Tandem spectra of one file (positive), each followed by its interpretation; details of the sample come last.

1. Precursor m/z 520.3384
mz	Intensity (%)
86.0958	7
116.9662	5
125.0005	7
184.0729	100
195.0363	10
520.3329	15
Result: Likely the lipid LPC 18:2 (C26H50NO7P, [M+H]+). Elutes at 457 s.
Fragment ions: m/z 86.0958 C5H12N+ | m/z 125.0005 C2H6O4P+ | m/z 184.0729 C5H15NO4P+

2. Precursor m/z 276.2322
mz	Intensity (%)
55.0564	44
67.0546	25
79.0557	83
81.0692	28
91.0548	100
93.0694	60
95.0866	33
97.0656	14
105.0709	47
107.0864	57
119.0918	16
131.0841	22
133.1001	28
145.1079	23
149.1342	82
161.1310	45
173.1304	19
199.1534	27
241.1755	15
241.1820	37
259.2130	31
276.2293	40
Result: Ion formula probably C18H30NO+. Elutes at 465 s.

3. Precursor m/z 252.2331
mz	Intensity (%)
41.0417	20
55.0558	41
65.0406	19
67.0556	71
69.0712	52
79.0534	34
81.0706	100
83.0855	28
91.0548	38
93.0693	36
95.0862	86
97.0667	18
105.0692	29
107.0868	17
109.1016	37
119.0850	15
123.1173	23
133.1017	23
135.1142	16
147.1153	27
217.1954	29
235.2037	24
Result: A weak lead: FA 16:2 amide, C16H29NO, [M+H]+. Elutes at 468 s.
Fragment ions: m/z 67.0556 C5H7+ | m/z 69.0712 C5H9+ | m/z 79.0534 C6H7+ | m/z 81.0706 C6H9+ | m/z 83.0855 C6H11+ | m/z 91.0548 C7H7+ | m/z 93.0693 C7H9+ | m/z 95.0862 C7H11+ | m/z 105.0692 C8H9+ | m/z 107.0868 C8H11+ | m/z 109.1016 C8H13+ | m/z 119.0850 C9H11+ | m/z 123.1173 C9H15+ | m/z 133.1017 C10H13+ | m/z 217.1954 C16H25+

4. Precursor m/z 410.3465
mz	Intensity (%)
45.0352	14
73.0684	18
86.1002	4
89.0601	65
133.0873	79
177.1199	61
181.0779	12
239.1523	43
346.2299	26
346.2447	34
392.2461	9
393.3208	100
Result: Ion C21H48NO6+, likely [M+NH4]+ of C21H44O6; structure open. Class: Organooxygen compounds. A better scan would help confirm this. Elutes at 461 s.
Structure candidates for C21H44O6 [M+NH4]+, most likely first: 2-[2-[2-[2-(2-undecoxyethoxy)ethoxy]ethoxy]ethoxy]ethanol, CCCCCCCCCCCOCCOCCOCCOCCOCCO, p=0.37 | CCCCCCCC(C)CCOCCOCCOCCOCCOCCO, p=0.03 | CCC(C)CCCCCCCOCCOCCOCCOCCOCCO, p=0.03 | CCCCCCCCC(C)COCCOCCOCCOCCOCCO, p=0.03 | not listed, p=0.54
Fragment ions: m/z 393.3208 C21H45O6+

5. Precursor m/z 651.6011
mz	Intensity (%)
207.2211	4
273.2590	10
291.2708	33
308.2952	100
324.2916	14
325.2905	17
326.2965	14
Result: Ion formula probably C40H79N2O4+. Elutes at 460 s.
Fragment ions: m/z 273.2590 C20H33+ | m/z 291.2708 C20H35O+ | m/z 308.2952 C20H38NO+ | m/z 324.2916 C20H38NO2+ | m/z 325.2905 C24H37+ | m/z 326.2965 C24H38+•

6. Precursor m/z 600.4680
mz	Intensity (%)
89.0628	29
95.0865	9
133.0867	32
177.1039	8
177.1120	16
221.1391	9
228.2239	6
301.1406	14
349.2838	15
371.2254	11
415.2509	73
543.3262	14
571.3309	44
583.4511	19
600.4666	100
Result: Ion formula C30H66NO10+; adduct and structure open. A better scan would help confirm this. Elutes at 466 s.

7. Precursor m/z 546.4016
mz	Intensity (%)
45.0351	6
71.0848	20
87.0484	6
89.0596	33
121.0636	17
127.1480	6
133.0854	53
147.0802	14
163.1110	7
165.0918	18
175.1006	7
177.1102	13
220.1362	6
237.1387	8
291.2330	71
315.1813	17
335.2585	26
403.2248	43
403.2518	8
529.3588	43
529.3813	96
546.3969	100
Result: Ion C29H56NO8+, likely [M+NH4]+ of C29H52O8; structure open. Elutes at 458 s.

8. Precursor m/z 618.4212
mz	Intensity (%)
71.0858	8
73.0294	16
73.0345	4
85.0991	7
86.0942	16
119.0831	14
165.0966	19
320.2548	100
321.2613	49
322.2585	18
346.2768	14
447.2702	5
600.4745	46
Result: Low-mass fragments fit 73.0294 C3H5O2+, 71.0858 C5H11+. Elutes at 463 s.

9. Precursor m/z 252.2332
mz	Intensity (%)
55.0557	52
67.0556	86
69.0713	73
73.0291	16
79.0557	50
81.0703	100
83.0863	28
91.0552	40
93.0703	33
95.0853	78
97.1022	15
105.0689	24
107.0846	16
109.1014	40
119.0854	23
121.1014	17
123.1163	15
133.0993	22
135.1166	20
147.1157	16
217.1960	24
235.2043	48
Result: A weak lead: FA 16:2 amide, C16H29NO, [M+H]+. Elutes at 461 s.
Fragment ions: m/z 55.0557 C4H7+ | m/z 67.0556 C5H7+ | m/z 79.0557 C6H7+ | m/z 81.0703 C6H9+ | m/z 83.0863 C6H11+ | m/z 91.0552 C7H7+ | m/z 93.0703 C7H9+ | m/z 95.0853 C7H11+ | m/z 97.1022 C7H13+ | m/z 105.0689 C8H9+ | m/z 107.0846 C8H11+ | m/z 109.1014 C8H13+ | m/z 119.0854 C9H11+ | m/z 121.1014 C9H13+ | m/z 123.1163 C9H15+ | m/z 135.1166 C10H15+ | m/z 217.1960 C16H25+

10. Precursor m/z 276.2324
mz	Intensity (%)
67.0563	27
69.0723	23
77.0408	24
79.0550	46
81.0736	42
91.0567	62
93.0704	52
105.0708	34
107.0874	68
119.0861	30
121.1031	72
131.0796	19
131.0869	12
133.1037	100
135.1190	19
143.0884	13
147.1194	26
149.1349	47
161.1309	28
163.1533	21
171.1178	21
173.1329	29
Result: Ion formula probably C18H30NO+. A better scan would help confirm this. Much of the strong signal is not assigned to this ion. Elutes at 461 s.

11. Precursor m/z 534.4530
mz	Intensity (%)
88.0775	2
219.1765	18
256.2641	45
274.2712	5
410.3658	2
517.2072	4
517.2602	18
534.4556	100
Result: Ion formula probably C33H60NO4+. Elutes at 459 s.
Structure candidates for C33H59NO4 [M+H]+, most likely first: CCCCCCCCCCCCN(CCO)CCOC(=O)CCc1cc(C(C)(C)C)c(O)c(C(C)(C)C)c1 (in silico), p=0.13 | not listed, p=0.87
Fragment ions: m/z 219.1765 C15H23O+ | m/z 256.2641 C16H34NO+ | m/z 410.3658 C25H48NO3+ | m/z 534.4556 C33H60NO4+ precursor

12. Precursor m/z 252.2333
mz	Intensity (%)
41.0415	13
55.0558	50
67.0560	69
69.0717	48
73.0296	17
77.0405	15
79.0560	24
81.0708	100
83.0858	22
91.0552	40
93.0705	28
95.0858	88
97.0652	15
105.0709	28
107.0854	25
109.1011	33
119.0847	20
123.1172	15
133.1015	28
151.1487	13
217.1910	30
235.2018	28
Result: A weak lead: FA 16:2 amide, C16H29NO, [M+H]+. Elutes at 467 s.
Fragment ions: m/z 81.0708 C6H9+ | m/z 83.0858 C6H11+ | m/z 91.0552 C7H7+ | m/z 93.0705 C7H9+ | m/z 95.0858 C7H11+ | m/z 97.0652 C6H9O+ | m/z 105.0709 C8H9+ | m/z 107.0854 C8H11+ | m/z 109.1011 C8H13+ | m/z 119.0847 C9H11+ | m/z 123.1172 C9H15+ | m/z 133.1015 C10H13+ | m/z 151.1487 C11H19+

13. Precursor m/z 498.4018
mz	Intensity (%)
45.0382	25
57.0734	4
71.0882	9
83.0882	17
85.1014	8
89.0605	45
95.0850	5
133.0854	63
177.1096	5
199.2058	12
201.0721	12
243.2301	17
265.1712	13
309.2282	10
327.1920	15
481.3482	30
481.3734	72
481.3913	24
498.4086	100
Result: Mass differences fit NH3 to 481.3734. Low-mass fragments fit 89.0605 C4H9O2+, 85.1014 C6H13+. Elutes at 457 s.

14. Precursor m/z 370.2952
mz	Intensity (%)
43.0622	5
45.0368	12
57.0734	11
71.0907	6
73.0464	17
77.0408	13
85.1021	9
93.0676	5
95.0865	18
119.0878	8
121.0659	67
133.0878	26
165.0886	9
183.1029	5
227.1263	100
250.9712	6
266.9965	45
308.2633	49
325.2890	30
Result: Ion formula C21H40NO4+; adduct and structure open. A better scan would help confirm this. Elutes at 466 s.

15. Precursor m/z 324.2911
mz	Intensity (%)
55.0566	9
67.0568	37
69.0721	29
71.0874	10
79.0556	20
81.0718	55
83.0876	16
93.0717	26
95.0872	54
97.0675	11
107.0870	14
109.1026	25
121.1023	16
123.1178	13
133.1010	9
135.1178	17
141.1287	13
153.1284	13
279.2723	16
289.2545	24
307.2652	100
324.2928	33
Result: Ion C20H38NO2+, likely [M+NH4]+ of C20H34O2; structure open. Elutes at 462 s.
Fragment ions: m/z 79.0556 C6H7+ | m/z 107.0870 C8H11+ | m/z 109.1026 C8H13+ | m/z 121.1023 C9H13+ | m/z 123.1178 C9H15+ | m/z 133.1010 C10H13+ | m/z 135.1178 C10H15+ | m/z 141.1287 C9H17O+ | m/z 153.1284 C10H17O+ | m/z 289.2545 C20H33O+ | m/z 307.2652 C20H35O2+ | m/z 324.2928 C20H38NO2+ precursor

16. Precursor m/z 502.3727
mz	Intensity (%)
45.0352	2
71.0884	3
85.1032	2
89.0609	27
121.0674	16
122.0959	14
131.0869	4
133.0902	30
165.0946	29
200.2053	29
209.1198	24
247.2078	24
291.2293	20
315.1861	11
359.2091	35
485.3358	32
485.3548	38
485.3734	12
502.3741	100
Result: Ion formula C27H52NO7+; adduct and structure open. Elutes at 459 s.

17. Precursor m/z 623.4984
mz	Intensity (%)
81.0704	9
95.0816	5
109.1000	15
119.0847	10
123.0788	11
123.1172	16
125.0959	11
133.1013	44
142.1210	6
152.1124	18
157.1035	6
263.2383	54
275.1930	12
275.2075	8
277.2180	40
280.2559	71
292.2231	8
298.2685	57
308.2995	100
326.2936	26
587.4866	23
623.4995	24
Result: Low-mass fragments fit 133.1013 C10H13+, 123.1172 C9H15+, 81.0704 C6H9+. Elutes at 467 s.

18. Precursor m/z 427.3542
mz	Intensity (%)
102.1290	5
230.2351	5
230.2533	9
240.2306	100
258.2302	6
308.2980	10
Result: Ion formula probably C24H47N2O4+. Elutes at 465 s.

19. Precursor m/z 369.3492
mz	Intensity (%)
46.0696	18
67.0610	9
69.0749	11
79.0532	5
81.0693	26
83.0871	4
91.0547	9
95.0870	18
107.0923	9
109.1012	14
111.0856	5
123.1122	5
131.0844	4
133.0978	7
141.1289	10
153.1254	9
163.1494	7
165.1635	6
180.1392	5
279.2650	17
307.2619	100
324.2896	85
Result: Low-mass fragments fit 163.1494 C12H19+, 141.1289 C9H17O+, 109.1012 C8H13+, 95.0870 C7H11+, 91.0547 C7H7+. Ranked ion formulas (unconfirmed): C22H45N2O2+ (score 0.21, explains 53%). Elutes at 462 s.

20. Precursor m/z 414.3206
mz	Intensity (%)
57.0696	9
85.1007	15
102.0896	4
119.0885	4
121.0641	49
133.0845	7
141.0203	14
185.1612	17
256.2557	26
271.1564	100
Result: Ion formula probably C23H44NO5+. Elutes at 463 s.
Fragment ions: m/z 57.0696 C4H9+ | m/z 85.1007 C6H13+ | m/z 121.0641 C8H9O+ | m/z 271.1564 C14H23O5+

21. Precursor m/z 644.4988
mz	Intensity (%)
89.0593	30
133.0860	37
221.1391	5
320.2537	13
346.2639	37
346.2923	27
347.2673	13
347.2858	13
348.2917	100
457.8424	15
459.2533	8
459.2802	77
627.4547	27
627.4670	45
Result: Ion formula probably C32H70NO11+. A better scan would help confirm this. Elutes at 466 s.
Fragment ions: m/z 89.0593 C4H9O2+ | m/z 133.0860 C6H13O3+ | m/z 221.1391 C10H21O5+ | m/z 346.2639 C26H34+• | m/z 348.2917 C22H38NO2+ | m/z 459.2802 C20H43O11+ | m/z 627.4670 C32H67O11+

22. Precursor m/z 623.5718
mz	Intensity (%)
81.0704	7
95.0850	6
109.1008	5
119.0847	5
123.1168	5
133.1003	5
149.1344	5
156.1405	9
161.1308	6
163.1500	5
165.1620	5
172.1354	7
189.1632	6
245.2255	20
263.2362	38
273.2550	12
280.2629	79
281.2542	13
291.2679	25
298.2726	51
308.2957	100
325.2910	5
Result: Ranked ion formulas (unconfirmed): C38H75N2O4+ (score 0.72, explains 79%). Assuming C38H75N2O4+: main product ions: 325.2910 C24H37+, 308.2957 C20H38NO+, 298.2726 C18H36NO2+, 291.2679 C20H35O+, 280.2629 C18H34NO+, 273.2550 C15H33N2O2+, 263.2362 C18H31O+, 245.2255 C18H29+, 189.1632 C14H21+, 133.1003 C10H13+, 123.1168 C9H15+, 119.0847 C9H11+, 109.1008 C8H13+, 95.0850 C7H11+, 81.0704 C6H9+. Elutes at 458 s.

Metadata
Source given for the study: unidentified soil organisms
Acquired on: TripleTOF 5600
Material: soil
Method: positive mode, TripleTOF 5600
Title: Nitrogen deposition soil samples
